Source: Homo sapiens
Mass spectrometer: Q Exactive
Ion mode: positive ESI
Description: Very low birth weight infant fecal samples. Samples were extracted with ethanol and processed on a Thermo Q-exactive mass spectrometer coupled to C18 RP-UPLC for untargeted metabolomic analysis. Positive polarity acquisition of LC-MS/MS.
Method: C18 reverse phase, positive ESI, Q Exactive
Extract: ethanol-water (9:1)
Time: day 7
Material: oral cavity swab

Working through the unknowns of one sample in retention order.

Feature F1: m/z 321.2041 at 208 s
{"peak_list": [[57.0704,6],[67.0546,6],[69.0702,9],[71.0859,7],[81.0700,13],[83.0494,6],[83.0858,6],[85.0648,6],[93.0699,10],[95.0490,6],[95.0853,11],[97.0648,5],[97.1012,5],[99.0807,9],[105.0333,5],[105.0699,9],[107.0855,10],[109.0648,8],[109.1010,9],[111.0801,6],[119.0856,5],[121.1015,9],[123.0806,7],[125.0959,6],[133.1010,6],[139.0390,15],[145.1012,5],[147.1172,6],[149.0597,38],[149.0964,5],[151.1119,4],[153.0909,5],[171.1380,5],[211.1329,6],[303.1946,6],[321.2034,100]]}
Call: Ion C19H29O4+, likely [M+H]+ of C19H28O4; structure open. This scan alone may not settle the call.
Peaks:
  57.0704: C4H9+
  67.0546: C5H7+
  69.0702: C5H9+
  71.0859: C5H11+
  81.0700: C6H9+
  83.0494: C5H7O+
  83.0858: C6H11+
  85.0648: C5H9O+
  93.0699: C7H9+
  95.0490: C6H7O+
  95.0853: C7H11+
  97.0648: C6H9O+
  97.1012: C7H13+
  99.0807: C6H11O+
  105.0333: C7H5O+
  105.0699: C8H9+
  107.0855: C8H11+
  109.0648: C7H9O+
  109.1010: C8H13+
  111.0801: C7H11O+
  119.0856: C9H11+
  121.1015: C9H13+
  123.0806: C8H11O+ (C11H18O3 lost)
  125.0959: C8H13O+ (C11H16O3 lost)
  133.1010: C10H13+ (C9H16O4 lost)
  139.0390: C7H7O3+ (C12H22O lost)
  145.1012: C11H13+ (C8H16O4 lost)
  147.1172: C11H15+ (C8H14O4 lost)
  149.0597: C9H9O2+ (C10H20O2 lost)
  149.0964: C10H13O+ (C9H16O3 lost)
  151.1119: C10H15O+ (C9H14O3 lost)
  153.0909: C9H13O2+ (C10H16O2 lost)
  171.1380: C10H19O2+ (C9H10O2 lost)
  211.1329: C12H19O3+ (C7H10O lost)
  303.1946: C19H27O3+ (H2O lost)
  321.2034: C19H29O4+ (precursor)

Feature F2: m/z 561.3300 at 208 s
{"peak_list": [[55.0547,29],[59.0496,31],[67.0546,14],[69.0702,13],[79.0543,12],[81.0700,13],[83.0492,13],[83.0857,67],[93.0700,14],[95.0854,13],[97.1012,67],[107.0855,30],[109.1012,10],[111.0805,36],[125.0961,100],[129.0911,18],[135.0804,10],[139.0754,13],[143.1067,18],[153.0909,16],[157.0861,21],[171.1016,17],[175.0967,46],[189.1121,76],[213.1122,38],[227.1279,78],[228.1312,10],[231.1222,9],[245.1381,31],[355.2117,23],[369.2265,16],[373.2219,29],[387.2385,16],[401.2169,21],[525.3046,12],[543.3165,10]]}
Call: Tentative composition C28H49O11+.
Peaks:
  55.0547: C4H7+
  59.0496: C3H7O+
  67.0546: C5H7+
  69.0702: C5H9+
  79.0543: C6H7+
  81.0700: C6H9+
  83.0492: C5H7O+
  83.0857: C6H11+
  93.0700: C7H9+
  95.0854: C7H11+
  97.1012: C7H13+
  107.0855: C8H11+
  109.1012: C8H13+
  111.0805: C7H11O+
  125.0961: C8H13O+
  129.0911: C7H13O2+
  135.0804: C9H11O+
  139.0754: C8H11O2+
  143.1067: C8H15O2+
  153.0909: C9H13O2+
  157.0861: C8H13O3+
  171.1016: C9H15O3+
  175.0967: C8H15O4+
  189.1121: C9H17O4+
  213.1122: C11H17O4+
  227.1279: C12H19O4+
  231.1222: C11H19O5+
  245.1381: C12H21O5+
  355.2117: C19H31O6+
  369.2265: C20H33O6+ (C8H16O5 lost)
  373.2219: C19H33O7+ (C9H16O4 lost)
  387.2385: C20H35O7+ (C8H14O4 lost)
  401.2169: C20H33O8+ (C8H16O3 lost)
  525.3046: C28H45O9+ (2 H2O lost)
  543.3165: C28H47O10+ (H2O lost)

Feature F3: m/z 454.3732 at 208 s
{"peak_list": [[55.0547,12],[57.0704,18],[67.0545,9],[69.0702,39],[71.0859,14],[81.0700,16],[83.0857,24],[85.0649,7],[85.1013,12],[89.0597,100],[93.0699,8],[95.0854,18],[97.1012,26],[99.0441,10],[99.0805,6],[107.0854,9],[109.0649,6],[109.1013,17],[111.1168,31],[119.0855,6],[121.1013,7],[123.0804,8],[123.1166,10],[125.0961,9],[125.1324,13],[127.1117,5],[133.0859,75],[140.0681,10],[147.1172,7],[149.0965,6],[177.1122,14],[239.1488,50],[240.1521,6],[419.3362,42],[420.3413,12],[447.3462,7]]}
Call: Ion C23H52NO7+, likely [M+NH4]+ of C23H48O7; structure open.
Peaks:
  55.0547: C4H7+
  57.0704: C4H9+
  67.0545: C5H7+
  69.0702: C5H9+
  71.0859: C5H11+
  81.0700: C6H9+
  83.0857: C6H11+
  85.0649: C5H9O+
  85.1013: C6H13+
  89.0597: C4H9O2+
  93.0699: C7H9+
  95.0854: C7H11+
  97.1012: C7H13+
  99.0441: C5H7O2+
  99.0805: C6H11O+
  107.0854: C8H11+
  109.0649: C7H9O+
  109.1013: C8H13+
  111.1168: C8H15+
  119.0855: C9H11+
  121.1013: C9H13+
  123.0804: C8H11O+
  123.1166: C9H15+
  125.0961: C8H13O+
  125.1324: C9H17+
  127.1117: C8H15O+
  133.0859: C6H13O3+
  147.1172: C11H15+
  149.0965: C10H13O+
  177.1122: C8H17O4+
  239.1488: C10H23O6+
  419.3362: C23H47O6+ (H2O + NH3 lost)

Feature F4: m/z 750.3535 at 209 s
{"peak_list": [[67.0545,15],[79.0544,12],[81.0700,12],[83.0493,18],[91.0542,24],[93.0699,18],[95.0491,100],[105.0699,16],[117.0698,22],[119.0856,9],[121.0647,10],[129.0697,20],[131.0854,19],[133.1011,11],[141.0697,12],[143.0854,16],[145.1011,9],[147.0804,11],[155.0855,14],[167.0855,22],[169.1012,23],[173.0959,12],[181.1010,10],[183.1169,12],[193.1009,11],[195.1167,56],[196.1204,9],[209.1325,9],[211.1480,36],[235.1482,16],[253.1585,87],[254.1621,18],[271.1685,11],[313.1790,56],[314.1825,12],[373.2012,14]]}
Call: Ion C34H56NO17+, likely [M+NH4]+ of C34H52O17; structure open.
Peaks:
  67.0545: C5H7+
  79.0544: C6H7+
  81.0700: C6H9+
  83.0493: C5H7O+
  91.0542: C7H7+
  93.0699: C7H9+
  95.0491: C6H7O+
  105.0699: C8H9+
  117.0698: C9H9+
  119.0856: C9H11+
  121.0647: C8H9O+
  129.0697: C10H9+
  131.0854: C10H11+
  133.1011: C10H13+
  141.0697: C11H9+
  143.0854: C11H11+
  145.1011: C11H13+
  147.0804: C10H11O+
  155.0855: C12H11+
  167.0855: C13H11+
  169.1012: C13H13+
  173.0959: C12H13O+
  181.1010: C14H13+
  183.1169: C14H15+
  193.1009: C15H13+
  195.1167: C15H15+
  209.1325: C16H17+
  211.1480: C16H19+
  235.1482: C18H19+
  253.1585: C18H21O+
  271.1685: C18H23O2+
  313.1790: C20H25O3+
  373.2012: C22H29O5+

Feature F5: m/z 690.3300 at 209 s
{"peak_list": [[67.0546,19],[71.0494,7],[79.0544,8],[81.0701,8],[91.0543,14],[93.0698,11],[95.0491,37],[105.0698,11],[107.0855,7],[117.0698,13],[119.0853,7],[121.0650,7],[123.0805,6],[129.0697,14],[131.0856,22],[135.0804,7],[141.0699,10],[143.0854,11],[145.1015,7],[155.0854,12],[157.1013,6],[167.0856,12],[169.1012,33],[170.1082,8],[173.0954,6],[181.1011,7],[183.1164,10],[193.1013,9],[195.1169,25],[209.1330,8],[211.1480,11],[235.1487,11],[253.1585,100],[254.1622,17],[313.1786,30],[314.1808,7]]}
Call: Ion C32H52NO15+, likely [M+NH4]+ of C32H48O15; structure open.
Peaks:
  67.0546: C5H7+
  71.0494: C4H7O+
  79.0544: C6H7+
  81.0701: C6H9+
  91.0543: C7H7+
  93.0698: C7H9+
  95.0491: C6H7O+
  105.0698: C8H9+
  107.0855: C8H11+
  117.0698: C9H9+
  119.0853: C9H11+
  121.0650: C8H9O+
  123.0805: C8H11O+
  129.0697: C10H9+
  131.0856: C10H11+
  135.0804: C9H11O+
  141.0699: C11H9+
  143.0854: C11H11+
  145.1015: C11H13+
  155.0854: C12H11+
  157.1013: C12H13+
  167.0856: C13H11+
  169.1012: C13H13+
  173.0954: C12H13O+
  181.1011: C14H13+
  183.1164: C14H15+
  193.1013: C15H13+
  195.1169: C15H15+
  209.1330: C16H17+
  211.1480: C16H19+
  235.1487: C18H19+
  253.1585: C18H21O+
  313.1786: C20H25O3+

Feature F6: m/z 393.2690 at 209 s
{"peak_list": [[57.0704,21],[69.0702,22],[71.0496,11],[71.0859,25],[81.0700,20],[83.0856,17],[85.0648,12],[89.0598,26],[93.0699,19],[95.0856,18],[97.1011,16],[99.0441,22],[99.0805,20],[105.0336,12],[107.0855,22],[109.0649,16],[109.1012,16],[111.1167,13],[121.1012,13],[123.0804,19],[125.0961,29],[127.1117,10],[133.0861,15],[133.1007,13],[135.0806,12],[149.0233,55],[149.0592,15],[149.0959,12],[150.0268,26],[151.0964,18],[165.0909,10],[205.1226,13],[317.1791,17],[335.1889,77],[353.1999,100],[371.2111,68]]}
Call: Low-mass fragments fit 133.1007 C10H13+, 121.1012 C9H13+, 111.1167 C8H15+, 109.1012 C8H13+, 107.0855 C8H11+, 97.1011 C7H13+, 95.0856 C7H11+, 93.0699 C7H9+, 89.0598 C4H9O2+, 83.0856 C6H11+, 81.0700 C6H9+, 71.0859 C5H11+, 71.0496 C4H7O+, 69.0702 C5H9+, 57.0704 C4H9+. Commonly read as 89.0598 (polyethylene glycol unit), though other structures fit.

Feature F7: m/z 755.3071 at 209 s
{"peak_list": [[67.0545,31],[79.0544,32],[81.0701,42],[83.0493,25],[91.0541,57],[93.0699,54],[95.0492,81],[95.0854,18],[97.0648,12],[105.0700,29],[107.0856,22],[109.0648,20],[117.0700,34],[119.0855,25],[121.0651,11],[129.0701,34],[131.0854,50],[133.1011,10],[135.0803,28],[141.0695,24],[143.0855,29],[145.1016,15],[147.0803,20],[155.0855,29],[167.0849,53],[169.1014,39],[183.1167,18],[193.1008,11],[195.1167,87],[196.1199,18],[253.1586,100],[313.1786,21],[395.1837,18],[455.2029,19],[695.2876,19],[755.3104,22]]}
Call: Tentative composition C34H52NaO17+. This ion alone may not settle the call.
Peaks:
  67.0545: C5H7+
  79.0544: C6H7+
  81.0701: C6H9+
  83.0493: C5H7O+
  91.0541: C7H7+
  93.0699: C7H9+
  95.0492: C6H7O+
  95.0854: C7H11+
  97.0648: C6H9O+
  105.0700: C8H9+
  107.0856: C8H11+
  109.0648: C7H9O+
  117.0700: C9H9+
  119.0855: C9H11+
  121.0651: C8H9O+
  129.0701: C10H9+
  131.0854: C10H11+
  133.1011: C10H13+
  135.0803: C9H11O+
  141.0695: C11H9+
  143.0855: C11H11+
  145.1016: C11H13+
  147.0803: C10H11O+
  155.0855: C12H11+
  167.0849: C13H11+
  169.1014: C13H13+
  183.1167: C14H15+
  193.1008: C15H13+
  195.1167: C15H15+
  253.1586: C18H21O+
  455.2029: C24H32NaO7+
  695.2876: C32H48NaO15+ (C2H4O2 lost)
  755.3104: C34H52NaO17+ (precursor)

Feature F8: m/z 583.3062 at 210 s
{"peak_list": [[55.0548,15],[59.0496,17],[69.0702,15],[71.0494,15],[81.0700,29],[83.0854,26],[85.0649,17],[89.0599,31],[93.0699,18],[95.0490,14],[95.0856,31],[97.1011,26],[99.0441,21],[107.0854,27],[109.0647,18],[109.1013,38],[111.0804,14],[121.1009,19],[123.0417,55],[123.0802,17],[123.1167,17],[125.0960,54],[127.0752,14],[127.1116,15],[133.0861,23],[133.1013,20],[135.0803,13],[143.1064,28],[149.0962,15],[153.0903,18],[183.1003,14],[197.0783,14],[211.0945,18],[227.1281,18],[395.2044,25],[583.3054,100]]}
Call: Tentative composition C28H48NaO11+.
Peaks:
  55.0548: C4H7+
  59.0496: C3H7O+
  69.0702: C5H9+
  71.0494: C4H7O+
  81.0700: C6H9+
  83.0854: C6H11+
  85.0649: C5H9O+
  89.0599: C4H9O2+
  93.0699: C7H9+
  95.0490: C6H7O+
  95.0856: C7H11+
  97.1011: C7H13+
  99.0441: C5H7O2+
  107.0854: C8H11+
  109.0647: C7H9O+
  109.1013: C8H13+
  111.0804: C7H11O+
  121.1009: C9H13+
  123.0417: C5H8NaO2+
  123.0802: C8H11O+
  123.1167: C9H15+
  125.0960: C8H13O+
  127.0752: C7H11O2+
  127.1116: C8H15O+
  133.0861: C6H13O3+
  133.1013: C10H13+
  135.0803: C9H11O+
  143.1064: C8H15O2+
  149.0962: C10H13O+
  153.0903: C9H13O2+
  197.0783: C8H14NaO4+
  211.0945: C9H16NaO4+
  227.1281: C12H19O4+
  583.3054: C28H48NaO11+ (precursor)

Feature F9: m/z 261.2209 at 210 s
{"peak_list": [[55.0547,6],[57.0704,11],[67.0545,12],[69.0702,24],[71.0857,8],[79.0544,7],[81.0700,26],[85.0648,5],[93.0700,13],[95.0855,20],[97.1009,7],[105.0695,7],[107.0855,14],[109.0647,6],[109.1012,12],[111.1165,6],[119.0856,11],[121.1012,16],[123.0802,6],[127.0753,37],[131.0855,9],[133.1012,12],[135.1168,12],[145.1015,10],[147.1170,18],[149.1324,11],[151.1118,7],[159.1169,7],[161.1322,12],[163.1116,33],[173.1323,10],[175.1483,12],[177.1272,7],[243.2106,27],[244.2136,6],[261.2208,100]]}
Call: Composition C18H29O+; not identified further.
Peaks:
  55.0547: C4H7+
  57.0704: C4H9+
  67.0545: C5H7+ (C13H22O lost)
  69.0702: C5H9+ (C13H20O lost)
  71.0857: C5H11+ (C13H18O lost)
  79.0544: C6H7+ (C12H22O lost)
  81.0700: C6H9+ (C12H20O lost)
  85.0648: C5H9O+ (C13H20 lost)
  93.0700: C7H9+ (C11H20O lost)
  95.0855: C7H11+ (C11H18O lost)
  97.1009: C7H13+ (C11H16O lost)
  105.0695: C8H9+ (C10H20O lost)
  107.0855: C8H11+ (C10H18O lost)
  109.0647: C7H9O+ (C11H20 lost)
  109.1012: C8H13+ (C10H16O lost)
  111.1165: C8H15+ (C10H14O lost)
  119.0856: C9H11+ (C9H18O lost)
  121.1012: C9H13+ (C9H16O lost)
  123.0802: C8H11O+ (C10H18 lost)
  131.0855: C10H11+ (C8H18O lost)
  133.1012: C10H13+ (C8H16O lost)
  135.1168: C10H15+ (C8H14O lost)
  145.1015: C11H13+ (C7H16O lost)
  147.1170: C11H15+ (C7H14O lost)
  149.1324: C11H17+ (C7H12O lost)
  151.1118: C10H15O+ (C8H14 lost)
  159.1169: C12H15+ (C6H14O lost)
  161.1322: C12H17+ (C6H12O lost)
  163.1116: C11H15O+ (C7H14 lost)
  173.1323: C13H17+ (C5H12O lost)
  175.1483: C13H19+ (C5H10O lost)
  177.1272: C12H17O+ (C6H12 lost)
  243.2106: C18H27+ (H2O lost)
  261.2208: C18H29O+ (precursor)

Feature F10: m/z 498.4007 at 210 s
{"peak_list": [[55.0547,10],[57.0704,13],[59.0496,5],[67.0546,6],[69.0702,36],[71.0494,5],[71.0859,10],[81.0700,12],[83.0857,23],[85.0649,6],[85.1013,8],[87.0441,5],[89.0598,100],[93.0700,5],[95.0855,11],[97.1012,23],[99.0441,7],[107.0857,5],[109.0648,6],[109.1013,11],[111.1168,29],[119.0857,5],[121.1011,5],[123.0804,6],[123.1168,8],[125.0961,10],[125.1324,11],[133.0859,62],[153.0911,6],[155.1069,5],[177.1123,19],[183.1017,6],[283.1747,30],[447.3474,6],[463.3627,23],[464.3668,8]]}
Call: Tentatively CCCCCCCCCCCOCCOCCOCCOCCOCCOCCOCCO or a related isomer (C25H52O8, [M+NH4]+).
Peaks:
  55.0547: C4H7+
  57.0704: C4H9+
  59.0496: C3H7O+
  67.0546: C5H7+
  69.0702: C5H9+
  71.0494: C4H7O+
  71.0859: C5H11+
  81.0700: C6H9+
  83.0857: C6H11+
  85.0649: C5H9O+
  85.1013: C6H13+
  87.0441: C4H7O2+
  89.0598: C4H9O2+
  93.0700: C7H9+
  95.0855: C7H11+
  97.1012: C7H13+
  99.0441: C5H7O2+
  107.0857: C8H11+
  109.0648: C7H9O+
  109.1013: C8H13+
  111.1168: C8H15+
  119.0857: C9H11+
  121.1011: C9H13+
  123.0804: C8H11O+
  123.1168: C9H15+
  125.0961: C8H13O+
  125.1324: C9H17+
  133.0859: C6H13O3+
  153.0911: C9H13O2+
  155.1069: C9H15O2+
  177.1123: C8H17O4+
  183.1017: C10H15O3+
  283.1747: C12H27O7+
  463.3627: C25H51O7+ (H2O + NH3 lost)
Chance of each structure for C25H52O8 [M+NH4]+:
  10% CCCCCCCCCCCC(O)COCCOCCOCCOCCOCCOCCO (in silico)
  4% CCCCCCCCCCCOCCOCCOCCOCCOCCOCCOCCO
  86% other

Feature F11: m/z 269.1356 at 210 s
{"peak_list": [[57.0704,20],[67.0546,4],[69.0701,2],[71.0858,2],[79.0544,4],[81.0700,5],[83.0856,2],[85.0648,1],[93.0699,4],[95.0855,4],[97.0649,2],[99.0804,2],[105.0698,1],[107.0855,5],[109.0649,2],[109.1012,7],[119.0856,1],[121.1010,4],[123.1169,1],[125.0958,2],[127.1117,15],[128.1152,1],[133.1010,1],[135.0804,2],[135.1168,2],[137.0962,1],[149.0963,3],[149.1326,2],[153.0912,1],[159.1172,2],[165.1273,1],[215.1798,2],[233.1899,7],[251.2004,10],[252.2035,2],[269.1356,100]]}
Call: Tentative composition C12H22NaO5+.
Peaks:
  57.0704: C4H9+
  67.0546: C5H7+
  69.0701: C5H9+
  71.0858: C5H11+ (C7H11NaO5 lost)
  79.0544: C6H7+ (C6H15NaO5 lost)
  81.0700: C6H9+ (C6H13NaO5 lost)
  83.0856: C6H11+ (C6H11NaO5 lost)
  85.0648: C5H9O+ (C7H13NaO4 lost)
  93.0699: C7H9+ (C5H13NaO5 lost)
  95.0855: C7H11+ (C5H11NaO5 lost)
  97.0649: C6H9O+ (C6H13NaO4 lost)
  99.0804: C6H11O+ (C6H11NaO4 lost)
  105.0698: C8H9+ (C4H13NaO5 lost)
  107.0855: C8H11+ (C4H11NaO5 lost)
  109.0649: C7H9O+ (C5H13NaO4 lost)
  109.1012: C8H13+ (C4H9NaO5 lost)
  119.0856: C9H11+ (C3H11NaO5 lost)
  121.1010: C9H13+ (C3H9NaO5 lost)
  123.1169: C9H15+ (C3H7NaO5 lost)
  125.0958: C8H13O+ (C4H9NaO4 lost)
  127.1117: C8H15O+ (C4H7NaO4 lost)
  133.1010: C10H13+ (C2H9NaO5 lost)
  135.0804: C9H11O+ (C3H11NaO4 lost)
  135.1168: C10H15+ (C2H7NaO5 lost)
  137.0962: C9H13O+ (C3H9NaO4 lost)
  149.0963: C10H13O+ (C2H9NaO4 lost)
  149.1326: C11H17+ (CH5NaO5 lost)
  153.0912: C9H13O2+ (C3H9NaO3 lost)
  165.1273: C11H17O+ (CH5NaO4 lost)
  269.1356: C12H22NaO5+ (precursor)

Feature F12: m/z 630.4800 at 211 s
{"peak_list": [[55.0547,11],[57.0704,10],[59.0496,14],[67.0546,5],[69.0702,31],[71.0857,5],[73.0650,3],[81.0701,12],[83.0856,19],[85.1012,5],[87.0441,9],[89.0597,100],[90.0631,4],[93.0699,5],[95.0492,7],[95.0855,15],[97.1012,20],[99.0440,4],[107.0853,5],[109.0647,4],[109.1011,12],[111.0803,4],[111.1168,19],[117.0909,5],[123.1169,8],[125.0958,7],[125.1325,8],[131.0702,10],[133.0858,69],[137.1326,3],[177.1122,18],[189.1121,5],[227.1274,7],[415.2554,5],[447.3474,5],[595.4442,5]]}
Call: Tentatively CCCCCCCCCCCOCCOCCOCCOCCOCCOCCOCCOCCOCCOCCO or a related isomer (C31H64O11, [M+NH4]+).
Peaks:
  55.0547: C4H7+
  57.0704: C4H9+
  59.0496: C3H7O+
  67.0546: C5H7+
  69.0702: C5H9+
  71.0857: C5H11+
  81.0701: C6H9+
  83.0856: C6H11+
  85.1012: C6H13+
  87.0441: C4H7O2+
  89.0597: C4H9O2+
  93.0699: C7H9+
  95.0492: C6H7O+
  95.0855: C7H11+
  97.1012: C7H13+
  99.0440: C5H7O2+
  107.0853: C8H11+
  109.1011: C8H13+
  111.1168: C8H15+
  117.0909: C6H13O2+
  123.1169: C9H15+
  125.0958: C8H13O+
  125.1325: C9H17+
  131.0702: C6H11O3+
  133.0858: C6H13O3+
  177.1122: C8H17O4+
  189.1121: C9H17O4+
  227.1274: C12H19O4+
  415.2554: C18H39O10+
  595.4442: C31H63O10+ (H2O + NH3 lost)
Chance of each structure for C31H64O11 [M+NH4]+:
  7% CCCCCCCCCCCC(O)COCCOCCOCCOCCOCCOCCOCCOCCOCCO (in silico)
  3% CCCCCCCCCCCOCCOCCOCCOCCOCCOCCOCCOCCOCCOCCO
  90% other

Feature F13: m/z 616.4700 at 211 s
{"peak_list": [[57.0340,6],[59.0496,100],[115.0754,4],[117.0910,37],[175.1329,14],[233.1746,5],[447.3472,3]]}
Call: Low-mass fragments fit 59.0496 C3H7O+, 57.0340 C3H5O+. Ranked ion formulas (unconfirmed): C34H67NO6P+ (93% of fragment height).

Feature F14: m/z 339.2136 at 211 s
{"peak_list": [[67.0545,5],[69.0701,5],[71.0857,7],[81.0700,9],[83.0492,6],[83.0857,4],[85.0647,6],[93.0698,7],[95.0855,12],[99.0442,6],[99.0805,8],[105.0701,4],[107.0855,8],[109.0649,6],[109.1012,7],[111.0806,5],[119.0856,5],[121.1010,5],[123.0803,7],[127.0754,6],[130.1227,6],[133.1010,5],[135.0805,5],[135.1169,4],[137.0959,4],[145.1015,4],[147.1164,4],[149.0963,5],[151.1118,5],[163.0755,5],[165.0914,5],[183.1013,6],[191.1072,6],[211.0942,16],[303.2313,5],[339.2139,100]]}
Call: Low-mass fragments fit 147.1164 C11H15+, 145.1015 C11H13+, 135.1169 C10H15+, 133.1010 C10H13+, 121.1010 C9H13+, 119.0856 C9H11+, 109.1012 C8H13+, 107.0855 C8H11+, 105.0701 C8H9+, 95.0855 C7H11+, 93.0698 C7H9+, 83.0857 C6H11+, 81.0700 C6H9+, 71.0857 C5H11+, 69.0701 C5H9+, 67.0545 C5H7+.

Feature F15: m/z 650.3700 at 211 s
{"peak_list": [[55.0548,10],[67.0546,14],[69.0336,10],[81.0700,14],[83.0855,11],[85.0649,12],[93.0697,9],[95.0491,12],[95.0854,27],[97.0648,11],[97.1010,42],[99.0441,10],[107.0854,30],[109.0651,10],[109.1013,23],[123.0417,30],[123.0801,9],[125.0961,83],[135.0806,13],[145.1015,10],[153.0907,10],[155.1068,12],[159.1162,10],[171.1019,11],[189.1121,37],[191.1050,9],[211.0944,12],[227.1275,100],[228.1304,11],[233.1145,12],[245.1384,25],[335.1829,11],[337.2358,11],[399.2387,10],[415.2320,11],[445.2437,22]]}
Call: Tentative composition C31H56NO13+.
Peaks:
  55.0548: C4H7+
  67.0546: C5H7+
  69.0336: C4H5O+
  81.0700: C6H9+
  83.0855: C6H11+
  85.0649: C5H9O+
  93.0697: C7H9+
  95.0491: C6H7O+
  95.0854: C7H11+
  97.0648: C6H9O+
  97.1010: C7H13+
  99.0441: C5H7O2+
  107.0854: C8H11+
  109.0651: C7H9O+
  109.1013: C8H13+
  123.0801: C8H11O+
  125.0961: C8H13O+
  135.0806: C9H11O+
  145.1015: C11H13+
  153.0907: C9H13O2+
  155.1068: C9H15O2+
  159.1162: C12H15+
  171.1019: C9H15O3+
  189.1121: C9H17O4+
  227.1275: C12H19O4+
  245.1384: C12H21O5+
  335.1829: C19H27O5+
  337.2358: C20H33O4+
  399.2387: C21H35O7+
  415.2320: C21H35O8+
  445.2437: C22H37O9+

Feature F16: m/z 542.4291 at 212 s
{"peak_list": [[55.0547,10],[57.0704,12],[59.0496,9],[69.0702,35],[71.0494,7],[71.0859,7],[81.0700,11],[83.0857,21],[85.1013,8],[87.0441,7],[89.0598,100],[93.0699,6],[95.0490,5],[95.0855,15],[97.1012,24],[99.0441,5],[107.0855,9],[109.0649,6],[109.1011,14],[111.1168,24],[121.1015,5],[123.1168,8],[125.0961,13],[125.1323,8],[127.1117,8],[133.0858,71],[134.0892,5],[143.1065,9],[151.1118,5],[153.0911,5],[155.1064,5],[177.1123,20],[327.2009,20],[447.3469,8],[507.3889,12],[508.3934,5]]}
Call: Ion C27H60NO9+, likely [M+NH4]+ of C27H56O9; structure open.
Peaks:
  55.0547: C4H7+
  57.0704: C4H9+
  59.0496: C3H7O+
  69.0702: C5H9+
  71.0494: C4H7O+
  71.0859: C5H11+
  81.0700: C6H9+
  83.0857: C6H11+
  85.1013: C6H13+
  87.0441: C4H7O2+
  89.0598: C4H9O2+
  93.0699: C7H9+
  95.0490: C6H7O+
  95.0855: C7H11+
  97.1012: C7H13+
  99.0441: C5H7O2+
  107.0855: C8H11+
  109.0649: C7H9O+
  109.1011: C8H13+
  111.1168: C8H15+
  121.1015: C9H13+
  123.1168: C9H15+
  125.0961: C8H13O+
  125.1323: C9H17+
  127.1117: C8H15O+
  133.0858: C6H13O3+
  143.1065: C8H15O2+
  151.1118: C10H15O+
  153.0911: C9H13O2+
  155.1064: C9H15O2+
  177.1123: C8H17O4+
  327.2009: C14H31O8+
  507.3889: C27H55O8+ (H2O + NH3 lost)
Chance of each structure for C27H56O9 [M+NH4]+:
  9% CCCCCCCCCCCC(O)COCCOCCOCCOCCOCCOCCOCCO (in silico)
  5% CCCCCCCCCCCCOCOCCOCCOCCOCCOCCOCCOCCO
  86% other
